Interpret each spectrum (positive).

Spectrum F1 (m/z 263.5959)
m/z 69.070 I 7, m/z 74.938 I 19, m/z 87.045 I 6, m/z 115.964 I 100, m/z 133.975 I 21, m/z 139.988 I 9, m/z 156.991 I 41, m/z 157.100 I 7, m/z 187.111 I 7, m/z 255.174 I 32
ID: No formula scored well. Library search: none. Elutes at 5.3 min.

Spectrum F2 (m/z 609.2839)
m/z 143.031 I 41 <C4H8NaO4+>, m/z 196.094 I 71 <C8H15NNaO3+>, m/z 259.966 I 3, m/z 316.136 I 100, m/z 324.258 I 3, m/z 369.186 I 5, m/z 500.027 I 3
ID: Tentative composition C24H46N2NaO14+. Class: Carboxylic acids and derivatives. Estimated probability 0.73. Elutes at 0.6 min.

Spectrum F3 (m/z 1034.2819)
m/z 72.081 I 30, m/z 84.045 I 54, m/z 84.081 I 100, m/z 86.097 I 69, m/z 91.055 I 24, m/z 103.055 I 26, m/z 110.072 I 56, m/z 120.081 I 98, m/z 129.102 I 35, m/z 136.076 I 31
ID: By mass alone: 136.076 C8H10NO+, 120.081 C8H10N+, 110.072 C5H8N3+, 103.055 C8H7+, 91.055 C7H7+, 86.097 C5H12N+, 84.081 C5H10N+, 84.045 C4H6NO+, 72.081 C4H10N+. No formula scored well. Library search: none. Elutes at 4.6 min.

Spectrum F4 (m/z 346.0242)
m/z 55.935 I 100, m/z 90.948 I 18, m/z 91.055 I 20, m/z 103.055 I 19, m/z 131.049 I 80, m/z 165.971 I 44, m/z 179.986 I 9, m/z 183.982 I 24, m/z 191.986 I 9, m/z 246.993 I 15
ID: By mass alone: 103.055 C8H7+, 91.055 C7H7+. No formula scored well. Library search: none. Elutes at 3.6 min.

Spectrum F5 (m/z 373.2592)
m/z 69.071 I 34 <C5H9+>, m/z 81.070 I 28 <C6H9+>, m/z 105.070 I 22 <C8H9+>, m/z 107.086 I 38 <C8H11+>, m/z 115.075 I 42 <C6H11O2+>, m/z 133.102 I 23 <C10H13+>, m/z 135.117 I 23 <C10H15+>, m/z 159.117 I 41 <C12H15+>, m/z 161.133 I 24 <C12H17+>, m/z 355.263 I 100
ID: Ion C20H37O6+, likely [M+H]+ of C20H36O6; structure open. Class: Fatty Acyls. This scan alone may not settle the call. Estimated probability 0.84. Elutes at 5.1 min.

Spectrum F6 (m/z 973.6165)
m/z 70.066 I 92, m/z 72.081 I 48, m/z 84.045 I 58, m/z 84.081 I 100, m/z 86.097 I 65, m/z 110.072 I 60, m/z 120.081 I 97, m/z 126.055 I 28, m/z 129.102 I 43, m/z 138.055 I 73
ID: By mass alone: 129.102 C6H13N2O+, 120.081 C8H10N+, 110.072 C5H8N3+, 86.097 C5H12N+, 84.081 C5H10N+, 84.045 C4H6NO+, 72.081 C4H10N+, 70.066 C4H8N+. No formula scored well. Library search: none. Elutes at 5.2 min.

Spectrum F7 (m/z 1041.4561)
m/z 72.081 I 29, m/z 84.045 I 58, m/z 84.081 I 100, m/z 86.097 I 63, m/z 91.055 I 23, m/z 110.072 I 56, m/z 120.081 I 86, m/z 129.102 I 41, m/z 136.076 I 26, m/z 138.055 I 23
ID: By mass alone: 138.055 C7H8NO2+, 136.076 C8H10NO+, 129.102 C6H13N2O+, 120.081 C8H10N+, 110.072 C5H8N3+, 91.055 C7H7+, 86.097 C5H12N+, 84.081 C5H10N+, 84.045 C4H6NO+, 72.081 C4H10N+. No formula scored well. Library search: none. Elutes at 5.0 min.

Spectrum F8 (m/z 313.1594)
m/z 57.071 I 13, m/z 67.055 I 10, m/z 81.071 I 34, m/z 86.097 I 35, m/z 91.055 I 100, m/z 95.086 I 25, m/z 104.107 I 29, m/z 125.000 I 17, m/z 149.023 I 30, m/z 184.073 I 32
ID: By mass alone: 104.107 C5H14NO+, 95.086 C7H11+, 91.055 C7H7+, 86.097 C5H12N+, 81.071 C6H9+, 67.055 C5H7+, 57.071 C4H9+. Ranked ion formulas (unconfirmed): C11H25N2O8+ 0.20. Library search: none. Elutes at 6.8 min.

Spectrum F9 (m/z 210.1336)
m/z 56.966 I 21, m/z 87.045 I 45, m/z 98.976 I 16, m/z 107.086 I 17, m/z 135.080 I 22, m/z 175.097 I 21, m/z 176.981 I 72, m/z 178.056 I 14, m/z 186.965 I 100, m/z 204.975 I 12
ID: Tentative composition C8H20NO5+. This spectrum alone may not be enough to confirm it. Much of the strong signal is not assigned to this ion. Elutes at 3.6 min.

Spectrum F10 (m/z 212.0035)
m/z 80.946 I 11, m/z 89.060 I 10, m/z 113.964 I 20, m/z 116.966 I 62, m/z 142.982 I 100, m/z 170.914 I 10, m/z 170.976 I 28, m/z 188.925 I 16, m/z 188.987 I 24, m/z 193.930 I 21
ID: Reads as inorganic or metal-containing ion. Estimated probability 0.80. Elutes at 0.7 min.

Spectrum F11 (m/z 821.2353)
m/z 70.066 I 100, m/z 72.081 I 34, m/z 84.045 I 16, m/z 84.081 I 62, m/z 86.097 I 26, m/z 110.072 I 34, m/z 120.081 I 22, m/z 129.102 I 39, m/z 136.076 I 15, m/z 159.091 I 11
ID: By mass alone: 159.091 C10H11N2+, 129.102 C6H13N2O+, 120.081 C8H10N+, 110.072 C5H8N3+, 86.097 C5H12N+, 84.081 C5H10N+, 84.045 C4H6NO+, 72.081 C4H10N+, 70.066 C4H8N+. No formula scored well. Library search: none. Elutes at 4.5 min.

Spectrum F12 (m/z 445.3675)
m/z 55.055 I 41 <C4H7+>, m/z 57.071 I 60 <C4H9+>, m/z 69.070 I 97 <C5H9+>, m/z 71.086 I 59 <C5H11+>, m/z 81.070 I 84 <C6H9+>, m/z 83.086 I 65 <C6H11+>, m/z 95.086 I 73 <C7H11+>, m/z 137.060 I 61 <C8H9O2+>, m/z 139.075 I 82 <C8H11O2+>, m/z 427.375 I 100
ID: The ion is C29H49O3+. Estimated probability 0.98. Elutes at 10.4 min.
Candidates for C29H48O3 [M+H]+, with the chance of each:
CC(=CC(=O)c1c(C)c(O)c(C)c(C)c1O)CCCC(C)CCCC(C)CCCC(C)C 0.06
CC(=CCC1=C(C)C(=O)C2(C)OC2(C)C1=O)CCCC(C)CCCC(C)CCCC(C)C 0.03
Cc1c(C)c2c(c(C=O)c1O)CCC(C)(CCCC(C)CCCC(C)CCCC(C)C)O2 0.03
Cc1cc2c(c(C)c1O)C(=O)CC(C)(CCCC(C)CCCC(C)CCCCC(C)C)O2 (in silico) 0.03
something else 0.85

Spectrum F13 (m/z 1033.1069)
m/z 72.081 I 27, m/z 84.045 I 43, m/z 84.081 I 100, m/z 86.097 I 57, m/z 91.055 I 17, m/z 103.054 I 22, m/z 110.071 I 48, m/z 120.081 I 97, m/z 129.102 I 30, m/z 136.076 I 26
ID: By mass alone: 136.076 C8H10NO+, 129.102 C6H13N2O+, 120.081 C8H10N+, 110.071 C5H8N3+, 103.054 C8H7+, 91.055 C7H7+, 86.097 C5H12N+, 84.081 C5H10N+, 84.045 C4H6NO+, 72.081 C4H10N+. No formula scored well. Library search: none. Elutes at 4.8 min.

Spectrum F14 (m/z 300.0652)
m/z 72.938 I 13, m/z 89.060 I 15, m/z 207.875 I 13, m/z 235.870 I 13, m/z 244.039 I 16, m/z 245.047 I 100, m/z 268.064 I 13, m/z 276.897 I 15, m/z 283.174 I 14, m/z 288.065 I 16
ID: Reads as iron adduct ion (FeC13H19NO2Na+). Estimated probability 0.66. Elutes at 3.9 min.

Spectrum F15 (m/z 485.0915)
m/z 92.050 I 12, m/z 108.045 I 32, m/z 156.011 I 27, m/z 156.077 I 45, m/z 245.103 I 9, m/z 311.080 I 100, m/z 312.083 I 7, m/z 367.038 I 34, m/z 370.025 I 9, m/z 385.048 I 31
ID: By mass alone: 156.077 C6H10N3O2+, 108.045 C6H6NO+, 92.050 C6H6N+. No formula scored well. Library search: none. Elutes at 4.2 min.

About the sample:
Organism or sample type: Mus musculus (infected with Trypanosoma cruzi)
Acquired on: Q Exactive
Sample metadata: treatment: untreated; extract: methanol (100%); material: blood plasma; health: chronic Chagas disease; latitude and longitude as deposited: 35.19 N, 97.44 W; method: polar C18, positive mode, Q Exactive
Data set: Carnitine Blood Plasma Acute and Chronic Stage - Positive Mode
